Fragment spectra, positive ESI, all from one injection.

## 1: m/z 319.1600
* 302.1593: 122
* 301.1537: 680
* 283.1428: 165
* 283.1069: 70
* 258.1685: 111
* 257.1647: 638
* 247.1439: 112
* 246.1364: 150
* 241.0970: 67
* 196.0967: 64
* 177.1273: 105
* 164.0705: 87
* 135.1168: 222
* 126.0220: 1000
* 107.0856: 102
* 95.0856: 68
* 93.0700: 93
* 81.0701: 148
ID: Fragments with one fitting formula: 107.0856 C8H11+, 95.0856 C7H11+, 93.0700 C7H9+, 81.0701 C6H9+. Retention time: 155 s.

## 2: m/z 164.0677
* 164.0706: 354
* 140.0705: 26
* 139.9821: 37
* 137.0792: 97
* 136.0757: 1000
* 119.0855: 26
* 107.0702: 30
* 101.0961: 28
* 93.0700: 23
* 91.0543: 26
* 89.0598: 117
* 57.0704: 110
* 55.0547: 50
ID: Likely formula C9H9NO2 ([M+H]+, ion C9H10NO2+). Retention time: 155 s.
Assigned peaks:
  55.0547 C4H7+
  136.0757 C8H10NO+
  164.0706 C9H10NO2+ (precursor)

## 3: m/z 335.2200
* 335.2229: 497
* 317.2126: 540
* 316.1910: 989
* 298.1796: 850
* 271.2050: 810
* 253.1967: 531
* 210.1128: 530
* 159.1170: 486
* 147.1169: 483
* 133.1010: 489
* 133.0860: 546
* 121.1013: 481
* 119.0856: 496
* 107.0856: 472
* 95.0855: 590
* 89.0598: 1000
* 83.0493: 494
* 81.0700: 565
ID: Likely formula C20H30O4 ([M+H]+, ion C20H31O4+). Retention time: 155 s.
Assigned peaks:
  81.0700 C6H9+
  83.0493 C5H7O+
  95.0855 C7H11+
  107.0856 C8H11+
  119.0856 C9H11+
  147.1169 C11H15+
  159.1170 C12H15+
  253.1967 C19H25+
  271.2050 C19H27O+
  317.2126 C20H29O3+
  335.2229 C20H31O4+ (precursor)
Candidates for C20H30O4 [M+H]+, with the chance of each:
  CC(C)C1(O)C=C2C(=O)CC3C(C)(C(=O)O)CCCC3(C)C2CC1, p=0.07
  C=C1C2CCC3(CCC4C(C)(C(=O)O)CCCC4(C)C3(O)C2)C1O, p=0.05
  CC1(C(=O)O)CCCC2(C)C3CCC4(O)CC3(C=C4CO)CCC12, p=0.05
  CC(C)C1=CC23CCC4C(C)(C(=O)O)CCCC4(C)C2CC1OO3, p=0.04
  none of these, p=0.79

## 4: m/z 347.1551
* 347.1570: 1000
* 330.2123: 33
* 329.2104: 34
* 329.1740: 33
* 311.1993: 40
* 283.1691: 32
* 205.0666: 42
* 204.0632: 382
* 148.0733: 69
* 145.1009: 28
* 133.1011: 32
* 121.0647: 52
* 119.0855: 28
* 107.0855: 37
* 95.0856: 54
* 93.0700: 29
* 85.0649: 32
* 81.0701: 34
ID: Best ion formula, uncertain: C16H24N2NaO5+. The call may need more than this one scan. Retention time: 155 s.
Assigned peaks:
  81.0701 C6H9+
  85.0649 C5H9O+
  93.0700 C7H9+
  95.0856 C7H11+
  107.0855 C8H11+
  119.0855 C9H11+
  121.0647 C8H9O+
  145.1009 C11H13+
  148.0733 C7H11NNaO+
  204.0632 C9H11NNaO3+
  347.1570 C16H24N2NaO5+ (precursor)

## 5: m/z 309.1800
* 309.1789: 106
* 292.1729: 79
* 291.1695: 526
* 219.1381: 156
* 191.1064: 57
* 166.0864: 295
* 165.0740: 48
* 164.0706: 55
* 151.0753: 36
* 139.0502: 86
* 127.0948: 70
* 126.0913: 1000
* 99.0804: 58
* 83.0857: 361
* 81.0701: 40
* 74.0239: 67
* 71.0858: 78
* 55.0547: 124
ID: Best ion formula, uncertain: C16H25N2O4+. The call may need more than this one scan. Retention time: 156 s.
Assigned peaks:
  55.0547 C4H7+
  71.0858 C5H11+
  74.0239 C2H4NO2+
  83.0857 C6H11+
  99.0804 C6H11O+
  126.0913 C7H12NO+
  139.0502 C6H7N2O2+
  164.0706 C9H10NO2+
  166.0864 C9H12NO2+
  191.1064 C12H15O2+
  219.1381 C14H19O2+
  291.1695 C16H23N2O3+
  309.1789 C16H25N2O4+ (precursor)

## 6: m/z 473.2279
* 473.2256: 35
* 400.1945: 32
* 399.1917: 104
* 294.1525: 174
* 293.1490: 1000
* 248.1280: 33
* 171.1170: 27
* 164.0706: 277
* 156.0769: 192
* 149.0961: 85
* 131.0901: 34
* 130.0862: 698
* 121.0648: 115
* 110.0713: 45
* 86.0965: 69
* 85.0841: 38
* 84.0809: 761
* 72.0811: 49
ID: Fragments with one fitting formula: 86.0965 C5H12N+, 84.0809 C5H10N+. Commonly read as 84.0809 (lysine or pipecolate immonium), though other structures fit. Retention time: 156 s.

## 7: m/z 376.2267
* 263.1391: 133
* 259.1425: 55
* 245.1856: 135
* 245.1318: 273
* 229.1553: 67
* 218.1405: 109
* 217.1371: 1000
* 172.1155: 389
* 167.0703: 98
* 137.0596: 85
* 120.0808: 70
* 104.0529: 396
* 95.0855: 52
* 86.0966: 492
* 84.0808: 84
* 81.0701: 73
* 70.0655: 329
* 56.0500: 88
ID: Best ion formula, uncertain: C17H34N3O4S+. This scan alone may not settle the call. Retention time: 156 s.
Assigned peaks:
  56.0500 C3H6N+
  70.0655 C4H8N+
  81.0701 C6H9+
  84.0808 C5H10N+
  86.0966 C5H12N+
  95.0855 C7H11+
  104.0529 C4H10NS+
  120.0808 C8H10N+
  137.0596 C8H9O2+
  167.0703 C9H11O3+
  172.1155 C9H18NS+
  217.1371 C10H21N2OS+
  229.1553 C11H21N2O3+
  245.1318 C11H21N2O2S+
  245.1856 C12H25N2O3+

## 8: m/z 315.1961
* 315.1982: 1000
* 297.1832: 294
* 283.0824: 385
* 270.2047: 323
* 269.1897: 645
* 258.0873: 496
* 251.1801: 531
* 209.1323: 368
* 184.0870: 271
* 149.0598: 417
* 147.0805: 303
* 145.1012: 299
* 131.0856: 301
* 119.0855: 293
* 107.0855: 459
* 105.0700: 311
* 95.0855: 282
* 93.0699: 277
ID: Neutral losses: CH2O2 to 269.1897, CH2O2 + H2O to 251.1801. Fragments with one fitting formula: 145.1012 C11H13+, 131.0856 C10H11+, 119.0855 C9H11+, 107.0855 C8H11+, 105.0700 C8H9+, 95.0855 C7H11+, 93.0699 C7H9+. Retention time: 157 s.

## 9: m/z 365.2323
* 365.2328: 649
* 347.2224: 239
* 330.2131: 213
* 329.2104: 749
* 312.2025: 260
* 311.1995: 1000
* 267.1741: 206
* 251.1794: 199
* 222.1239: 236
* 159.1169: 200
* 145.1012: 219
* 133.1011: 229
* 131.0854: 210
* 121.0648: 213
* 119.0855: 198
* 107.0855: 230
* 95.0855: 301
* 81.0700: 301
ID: Neutral losses: H2O to 347.2224, 2 H2O to 329.2104, 3 H2O to 311.1995. Fragments with one fitting formula: 159.1169 C12H15+, 145.1012 C11H13+, 131.0854 C10H11+, 119.0855 C9H11+, 107.0855 C8H11+, 95.0855 C7H11+, 81.0700 C6H9+. Retention time: 157 s.

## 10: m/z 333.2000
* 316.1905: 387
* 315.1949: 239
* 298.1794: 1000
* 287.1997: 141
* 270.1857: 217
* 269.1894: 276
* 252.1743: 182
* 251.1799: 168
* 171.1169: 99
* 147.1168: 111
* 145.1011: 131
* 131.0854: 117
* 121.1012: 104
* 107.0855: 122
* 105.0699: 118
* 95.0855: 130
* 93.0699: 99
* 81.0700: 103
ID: Fragments with one fitting formula: 171.1169 C13H15+, 147.1168 C11H15+, 145.1011 C11H13+, 131.0854 C10H11+, 107.0855 C8H11+, 105.0699 C8H9+, 95.0855 C7H11+, 93.0699 C7H9+, 81.0700 C6H9+. Retention time: 157 s.

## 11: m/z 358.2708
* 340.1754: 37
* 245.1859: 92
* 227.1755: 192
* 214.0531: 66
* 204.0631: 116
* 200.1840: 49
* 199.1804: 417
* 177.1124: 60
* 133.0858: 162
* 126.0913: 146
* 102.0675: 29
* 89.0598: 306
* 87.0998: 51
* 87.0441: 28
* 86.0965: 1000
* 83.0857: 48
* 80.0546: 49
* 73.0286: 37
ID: Likely formula C18H35N3O4 ([M+H]+, ion C18H36N3O4+). Retention time: 157 s.
Assigned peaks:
  83.0857 C6H11+
  86.0965 C5H12N+
  126.0913 C7H12NO+
  199.1804 C11H23N2O+
  227.1755 C12H23N2O2+
  245.1859 C12H25N2O3+
Candidates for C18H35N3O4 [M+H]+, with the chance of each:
  Leu-leu-leu, CC(C)CC(N)C(=O)NC(CC(C)C)C(=O)NC(CC(C)C)C(=O)O, p=0.17
  none of these, p=0.83

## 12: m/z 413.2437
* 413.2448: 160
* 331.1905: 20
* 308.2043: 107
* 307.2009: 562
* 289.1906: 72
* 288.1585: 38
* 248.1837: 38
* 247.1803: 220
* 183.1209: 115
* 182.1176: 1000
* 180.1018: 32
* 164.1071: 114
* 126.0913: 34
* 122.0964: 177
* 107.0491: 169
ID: Best ion formula, uncertain: C24H33N2O4+. Retention time: 157 s.
Assigned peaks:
  107.0491 C7H7O+
  122.0964 C8H12N+
  164.1071 C10H14NO+
  182.1176 C10H16NO2+
  247.1803 C15H23N2O+
  289.1906 C17H25N2O2+
  307.2009 C17H27N2O3+
  413.2448 C24H33N2O4+ (precursor)

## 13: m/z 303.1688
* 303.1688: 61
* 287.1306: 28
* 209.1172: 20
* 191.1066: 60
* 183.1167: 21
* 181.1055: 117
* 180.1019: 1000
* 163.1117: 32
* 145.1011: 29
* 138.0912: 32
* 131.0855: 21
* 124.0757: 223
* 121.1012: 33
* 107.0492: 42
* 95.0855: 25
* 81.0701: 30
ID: Best ion formula, uncertain: C17H23N2O3+. Retention time: 158 s.
Assigned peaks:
  107.0492 C7H7O+
  124.0757 C7H10NO+
  180.1019 C10H14NO2+
  191.1066 C12H15O2+
  303.1688 C17H23N2O3+ (precursor)

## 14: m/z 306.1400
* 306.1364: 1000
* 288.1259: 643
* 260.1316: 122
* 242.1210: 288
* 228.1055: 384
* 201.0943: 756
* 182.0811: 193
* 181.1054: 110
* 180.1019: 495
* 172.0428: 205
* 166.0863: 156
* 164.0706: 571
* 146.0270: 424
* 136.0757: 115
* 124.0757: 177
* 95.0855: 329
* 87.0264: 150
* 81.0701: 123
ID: Fragments with one fitting formula: 95.0855 C7H11+, 81.0701 C6H9+. Retention time: 158 s.

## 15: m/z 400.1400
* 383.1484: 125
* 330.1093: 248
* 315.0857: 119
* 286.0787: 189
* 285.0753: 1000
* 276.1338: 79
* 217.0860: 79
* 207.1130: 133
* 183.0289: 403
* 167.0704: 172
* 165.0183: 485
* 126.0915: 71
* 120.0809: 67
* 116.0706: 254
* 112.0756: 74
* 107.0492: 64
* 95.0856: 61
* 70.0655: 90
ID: Likely formula C21H21NO7 ([M+H]+, ion C21H22NO7+). Retention time: 158 s.
Assigned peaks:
  70.0655 C4H8N+
  95.0856 C7H11+
  107.0492 C7H7O+
  112.0756 C6H10NO+
  116.0706 C5H10NO2+
  120.0809 C8H10N+
  126.0915 C7H12NO+
  165.0183 C8H5O4+
  167.0704 C9H11O3+
  183.0289 C8H7O5+
  217.0860 C13H13O3+
  285.0753 C16H13O5+
  315.0857 C17H15O6+
  330.1093 C18H18O6+•

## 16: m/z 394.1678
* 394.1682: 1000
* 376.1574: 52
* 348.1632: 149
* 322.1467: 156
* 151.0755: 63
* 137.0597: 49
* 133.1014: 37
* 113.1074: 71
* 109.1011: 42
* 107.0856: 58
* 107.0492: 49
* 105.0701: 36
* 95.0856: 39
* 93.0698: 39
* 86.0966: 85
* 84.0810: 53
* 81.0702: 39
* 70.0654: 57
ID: Best ion formula, uncertain: C20H28NO5S+. Retention time: 159 s.
Assigned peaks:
  70.0654 C4H8N+
  81.0702 C6H9+
  84.0810 C5H10N+
  86.0966 C5H12N+
  93.0698 C7H9+
  95.0856 C7H11+
  105.0701 C8H9+
  107.0492 C7H7O+
  107.0856 C8H11+
  109.1011 C8H13+
  137.0597 C8H9O2+
  151.0755 C9H11O2+
  322.1467 C17H24NO3S+
  348.1632 C19H26NO3S+
  376.1574 C20H26NO4S+
  394.1682 C20H28NO5S+ (precursor)

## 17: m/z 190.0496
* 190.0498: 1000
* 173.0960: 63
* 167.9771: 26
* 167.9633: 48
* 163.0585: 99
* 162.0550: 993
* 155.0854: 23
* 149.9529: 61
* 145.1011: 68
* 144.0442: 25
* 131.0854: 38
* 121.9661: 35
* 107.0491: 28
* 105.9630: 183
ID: Likely Kynurenic acid, O=C(O)c1cc(=O)c2ccccc2[nH]1 (C10H7NO3, [M+H]+). Class: Quinolines and derivatives. This scan alone may not settle the call. Retention time: 159 s.
Assigned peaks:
  162.0550 C9H8NO2+
  190.0498 C10H8NO3+ (precursor)
Candidates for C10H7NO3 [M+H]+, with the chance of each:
  Kynurenic acid, O=C(O)c1cc(=O)c2ccccc2[nH]1, p=0.76
  none of these, p=0.24

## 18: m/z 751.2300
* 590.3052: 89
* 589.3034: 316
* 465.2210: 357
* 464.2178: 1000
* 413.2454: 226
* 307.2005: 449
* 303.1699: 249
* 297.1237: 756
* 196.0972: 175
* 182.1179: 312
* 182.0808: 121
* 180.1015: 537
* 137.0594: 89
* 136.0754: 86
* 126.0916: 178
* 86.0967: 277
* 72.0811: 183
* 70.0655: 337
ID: Fragments with one fitting formula: 86.0967 C5H12N+, 72.0811 C4H10N+, 70.0655 C4H8N+. Commonly read as 86.0967 (leucine or isoleucine immonium), 70.0655 (proline immonium), though other structures fit. Retention time: 159 s.

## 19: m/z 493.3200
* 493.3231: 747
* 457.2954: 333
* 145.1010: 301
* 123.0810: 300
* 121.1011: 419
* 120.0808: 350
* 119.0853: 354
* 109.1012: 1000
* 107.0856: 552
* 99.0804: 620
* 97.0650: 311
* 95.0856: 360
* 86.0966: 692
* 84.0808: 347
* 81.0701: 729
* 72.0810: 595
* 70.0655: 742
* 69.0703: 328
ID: Fragments with one fitting formula: 145.1010 C11H13+, 123.0810 C8H11O+, 120.0808 C8H10N+, 119.0853 C9H11+, 109.1012 C8H13+, 107.0856 C8H11+, 95.0856 C7H11+, 86.0966 C5H12N+, 84.0808 C5H10N+, 81.0701 C6H9+, 72.0810 C4H10N+, 70.0655 C4H8N+, 69.0703 C5H9+. Commonly read as 120.0808 (phenylalanine immonium), 86.0966 (leucine or isoleucine immonium), 84.0808 (lysine or pipecolate immonium), though other structures fit. Retention time: 160 s.

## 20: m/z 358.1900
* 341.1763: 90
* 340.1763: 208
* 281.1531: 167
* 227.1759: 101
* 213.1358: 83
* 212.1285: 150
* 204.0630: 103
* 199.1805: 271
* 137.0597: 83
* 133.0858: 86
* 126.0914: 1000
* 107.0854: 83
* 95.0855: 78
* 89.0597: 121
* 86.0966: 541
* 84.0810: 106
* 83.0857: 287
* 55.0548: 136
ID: Fragments with one fitting formula: 107.0854 C8H11+, 95.0855 C7H11+, 89.0597 C4H9O2+, 86.0966 C5H12N+, 84.0810 C5H10N+, 83.0857 C6H11+, 55.0548 C4H7+. Commonly read as 86.0966 (leucine or isoleucine immonium), though other structures fit. Retention time: 160 s.

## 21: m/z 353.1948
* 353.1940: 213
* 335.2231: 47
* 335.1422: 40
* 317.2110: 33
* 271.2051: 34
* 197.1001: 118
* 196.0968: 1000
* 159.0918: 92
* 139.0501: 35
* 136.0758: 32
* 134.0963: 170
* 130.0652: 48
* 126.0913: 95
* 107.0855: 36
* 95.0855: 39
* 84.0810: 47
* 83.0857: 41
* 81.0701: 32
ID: Fragments with one fitting formula: 159.0918 C10H11N2+, 134.0963 C9H12N+. Retention time: 160 s.

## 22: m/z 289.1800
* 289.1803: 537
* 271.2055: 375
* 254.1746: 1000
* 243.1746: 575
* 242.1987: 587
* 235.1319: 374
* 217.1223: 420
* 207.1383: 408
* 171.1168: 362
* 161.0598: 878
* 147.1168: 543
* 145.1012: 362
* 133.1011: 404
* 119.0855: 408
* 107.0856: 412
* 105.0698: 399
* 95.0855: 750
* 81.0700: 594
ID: The ion is C18H25O3+. Retention time: 160 s.
Assigned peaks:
  81.0700 C6H9+
  95.0855 C7H11+
  105.0698 C8H9+
  107.0856 C8H11+
  119.0855 C9H11+
  145.1012 C11H13+
  147.1168 C11H15+
  161.0598 C10H9O2+
  171.1168 C13H15+
  207.1383 C13H19O2+
  217.1223 C14H17O2+
  235.1319 C14H19O3+
  243.1746 C17H23O+
  289.1803 C18H25O3+ (precursor)

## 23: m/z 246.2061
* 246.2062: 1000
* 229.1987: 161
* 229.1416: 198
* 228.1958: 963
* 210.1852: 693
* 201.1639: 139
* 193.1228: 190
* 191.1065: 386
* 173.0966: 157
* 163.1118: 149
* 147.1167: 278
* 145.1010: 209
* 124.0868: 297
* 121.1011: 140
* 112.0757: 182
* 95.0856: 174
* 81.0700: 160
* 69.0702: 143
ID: Likely formula C13H27NO3 ([M+H]+, ion C13H28NO3+). Retention time: 161 s.
Assigned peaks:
  69.0702 C5H9+
  81.0700 C6H9+
  95.0856 C7H11+
  112.0757 C6H10NO+
  147.1167 C11H15+
  210.1852 C13H24NO+
  228.1958 C13H26NO2+
  246.2062 C13H28NO3+ (precursor)

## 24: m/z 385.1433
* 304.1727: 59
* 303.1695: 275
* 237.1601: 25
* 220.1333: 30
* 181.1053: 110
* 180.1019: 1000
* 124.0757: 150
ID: Ranked ion formulas (unconfirmed): C17H25N2O6S+ (score 0.13, explains 83%). Retention time: 161 s.

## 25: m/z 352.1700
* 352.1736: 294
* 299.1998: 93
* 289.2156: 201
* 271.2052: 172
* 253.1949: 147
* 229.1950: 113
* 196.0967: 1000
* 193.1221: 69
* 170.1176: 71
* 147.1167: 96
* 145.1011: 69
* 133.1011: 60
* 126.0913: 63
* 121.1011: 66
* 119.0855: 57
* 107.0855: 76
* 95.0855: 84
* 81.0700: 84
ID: Fragments with one fitting formula: 147.1167 C11H15+, 145.1011 C11H13+, 119.0855 C9H11+, 107.0855 C8H11+, 95.0855 C7H11+, 81.0700 C6H9+. Retention time: 162 s.

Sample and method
Source: Rattus norvegicus
MS platform: Q Exactive
Preparation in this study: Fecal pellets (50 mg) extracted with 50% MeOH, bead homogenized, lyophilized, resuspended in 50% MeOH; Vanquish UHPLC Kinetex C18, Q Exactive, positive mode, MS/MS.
Material: feces
Data set: ONR RatStudy
Repository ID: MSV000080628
